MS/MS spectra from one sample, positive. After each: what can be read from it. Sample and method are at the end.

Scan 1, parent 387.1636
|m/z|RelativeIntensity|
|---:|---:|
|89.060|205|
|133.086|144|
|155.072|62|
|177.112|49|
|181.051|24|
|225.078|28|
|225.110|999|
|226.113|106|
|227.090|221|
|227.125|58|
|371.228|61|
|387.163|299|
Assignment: Likely formula C16H28O9 ([M+Na]+, ion C16H28NaO9+). This scan alone may not settle the call. Estimated probability 0.83. tR 112 s.

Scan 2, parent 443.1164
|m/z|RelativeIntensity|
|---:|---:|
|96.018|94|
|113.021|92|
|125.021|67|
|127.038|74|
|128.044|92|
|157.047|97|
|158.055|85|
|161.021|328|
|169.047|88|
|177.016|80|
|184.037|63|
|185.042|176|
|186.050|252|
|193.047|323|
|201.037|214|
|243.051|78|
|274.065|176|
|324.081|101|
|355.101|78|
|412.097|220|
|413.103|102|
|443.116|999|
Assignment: Likely formula C17H24O12 ([M+Na]+, ion C17H24NaO12+). Estimated probability 0.81. tR 113 s.

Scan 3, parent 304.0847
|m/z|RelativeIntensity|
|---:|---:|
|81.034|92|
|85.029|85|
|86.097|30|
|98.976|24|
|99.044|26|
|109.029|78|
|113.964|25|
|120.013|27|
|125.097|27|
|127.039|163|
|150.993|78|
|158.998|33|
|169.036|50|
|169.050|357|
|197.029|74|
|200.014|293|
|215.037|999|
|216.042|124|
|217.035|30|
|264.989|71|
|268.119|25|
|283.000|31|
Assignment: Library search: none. No formula scored well. Fragments with one fitting formula: 109.029 C6H5O2+, 85.029 C4H5O2+, 81.034 C5H5O+. tR 113 s.

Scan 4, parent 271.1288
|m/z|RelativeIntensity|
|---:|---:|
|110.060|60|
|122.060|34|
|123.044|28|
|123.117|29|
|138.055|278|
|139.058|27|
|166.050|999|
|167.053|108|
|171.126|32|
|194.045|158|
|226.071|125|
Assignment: Peaks explained: 194.045 C9H8NO4+, 166.050 C8H8NO3+, 138.055 C7H8NO2+. Ion formula probably C12H19N2O5+. Estimated probability 0.52. tR 114 s.
Structure candidates for C12H15NO5 [M+NH4]+, most likely first: CCOC1Oc2cc(OC)ccc2N(OC)C1=O (in silico) (0.11); other (0.89)

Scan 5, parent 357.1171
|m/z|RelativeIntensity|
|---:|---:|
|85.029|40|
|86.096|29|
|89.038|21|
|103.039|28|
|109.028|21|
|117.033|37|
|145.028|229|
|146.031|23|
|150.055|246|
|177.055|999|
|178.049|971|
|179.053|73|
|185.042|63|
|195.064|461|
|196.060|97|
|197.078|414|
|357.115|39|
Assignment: Ion formula probably C16H21O9+. This ion alone may not settle the call. Estimated probability 0.84. tR 114 s.

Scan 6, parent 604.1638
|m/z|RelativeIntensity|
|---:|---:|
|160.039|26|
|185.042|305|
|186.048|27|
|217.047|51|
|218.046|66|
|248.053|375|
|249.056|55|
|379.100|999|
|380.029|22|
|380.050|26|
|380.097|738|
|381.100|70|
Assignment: Assigned ions: 379.100 C16H20NaO9+, 248.053 C10H11NNaO5+. Likely formula C26H31NO14 ([M+Na]+, ion C26H31NNaO14+). Estimated probability 0.76. tR 115 s.

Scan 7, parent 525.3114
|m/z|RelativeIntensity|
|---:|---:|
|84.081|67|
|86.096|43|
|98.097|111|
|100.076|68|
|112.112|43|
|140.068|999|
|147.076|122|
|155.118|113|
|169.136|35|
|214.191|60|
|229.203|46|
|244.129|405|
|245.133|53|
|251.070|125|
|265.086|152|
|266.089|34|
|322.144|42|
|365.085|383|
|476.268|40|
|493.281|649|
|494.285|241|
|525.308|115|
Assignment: Likely formula C29H40N4O5 ([M+H]+, ion C29H41N4O5+). This scan alone may not settle the call. Estimated probability 0.83. tR 115 s.
Structure candidates for C29H40N4O5 [M+H]+, most likely first: COc1cc(C=CC(=O)N(CCCNCCCCNCCCN)C(=O)C=Cc2ccc(O)cc2)ccc1O (0.13); COc1cc(C=CC(=O)N2CCCCNCCCNC(c3ccc(O)cc3)CC(=O)NCCC2)ccc1O (in silico) (0.07); other (0.80)

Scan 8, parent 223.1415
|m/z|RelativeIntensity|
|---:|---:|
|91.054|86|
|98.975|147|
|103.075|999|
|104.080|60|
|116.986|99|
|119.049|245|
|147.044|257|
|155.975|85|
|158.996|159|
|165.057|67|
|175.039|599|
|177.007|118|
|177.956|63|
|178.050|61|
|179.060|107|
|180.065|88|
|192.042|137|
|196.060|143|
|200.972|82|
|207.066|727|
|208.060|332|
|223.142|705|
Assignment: The ion is C10H20N2NaO2+. This ion alone may not settle the call. Some main peaks are unassigned, so the spectrum may be mixed. tR 116 s.

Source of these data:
Organism: Zea mays with Bacillus subtilis
Acquired on: Q-Exactive
Preparation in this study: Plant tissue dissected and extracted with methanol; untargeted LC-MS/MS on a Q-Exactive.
Extract: methanol
Material: corn plant tissue
Treatment: Bacillus subtilis inoculation
Data set: Corn-Bacillus Interaction V
Keywords: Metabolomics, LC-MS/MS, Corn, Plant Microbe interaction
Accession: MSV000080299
